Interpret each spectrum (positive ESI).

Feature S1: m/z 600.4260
strong (>30%): 197.0808 [C10H13O4+]
medium (5-30%): 95.0857 [C7H11+] 107.0856 [C8H11+] 109.1013 [C8H13+] 237.1129 [C13H17O4+] 492.4048 [C30H54NO4+]
weak (<5%): 121.1014 [C9H13+] 123.1171 149.1323 [C11H17+] 151.0755 [C9H11O2+] 181.0862 [C10H13O3+] 198.0844 231.1015 493.4088
Tentative composition C36H58NO6+. Confidence 0.69. Eluted at 8.6 min.

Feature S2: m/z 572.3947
strong (>30%): 197.0809 [C10H13O4+]
medium (5-30%): 81.0700 [C6H9+] 93.0700 [C7H9+] 95.0856 [C7H11+] 107.0856 [C8H11+] 109.1012 [C8H13+] 121.1012 [C9H13+] 123.1170 [C9H15+] 133.1008 [C10H13+] 135.1167 [C10H15+] 149.1327 [C11H17+] 151.0756 [C9H11O2+] 181.0857 [C10H13O3+] 237.1122 [C13H17O4+]
C34H54NO6+; most likely C34H50O6 as [M+NH4]+. No structure assigned. Confidence 0.85. Eluted at 8.6 min.

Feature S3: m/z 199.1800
strong (>30%): 74.0967 [C4H12N+] 90.9768 158.1541 [C9H20NO+ (loss of C2H3N)]
medium (5-30%): 100.0759 [C5H10NO+ (loss of C6H13N)] 102.0913 [C5H12NO+ (loss of C6H11N)] 128.9510 146.9615 199.1804 [precursor]
weak (<5%): 62.9821 64.9778 117.9595 146.1001 158.9628 159.1575
Tentative composition C11H23N2O+. Confidence 0.89. Eluted at 8.6 min.

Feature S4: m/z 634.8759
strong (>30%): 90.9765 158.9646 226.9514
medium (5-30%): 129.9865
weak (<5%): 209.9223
Reads as inorganic or metal-containing ion. Confidence 0.80. Eluted at 8.6 min.

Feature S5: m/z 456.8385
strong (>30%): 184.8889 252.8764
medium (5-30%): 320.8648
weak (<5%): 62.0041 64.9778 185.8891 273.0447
Reads as inorganic or metal-containing ion. Confidence 0.80. Eluted at 8.7 min.

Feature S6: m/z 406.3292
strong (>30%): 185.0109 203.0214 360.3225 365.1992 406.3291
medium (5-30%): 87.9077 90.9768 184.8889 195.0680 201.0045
Tentative composition C23H45NNaO3+. This ion alone may not settle the call. Eluted at 8.7 min.

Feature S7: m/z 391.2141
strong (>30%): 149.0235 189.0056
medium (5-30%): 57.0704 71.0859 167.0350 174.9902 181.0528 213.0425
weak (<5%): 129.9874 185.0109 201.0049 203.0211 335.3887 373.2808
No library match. No confident formula. Low-mass fragments fit 71.0859 C5H11+, 57.0704 C4H9+. Eluted at 8.7 min.

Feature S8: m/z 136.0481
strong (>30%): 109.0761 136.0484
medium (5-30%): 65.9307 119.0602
The ion is C4H7N3NaO+. This ion alone may not settle the call. Eluted at 8.7 min.
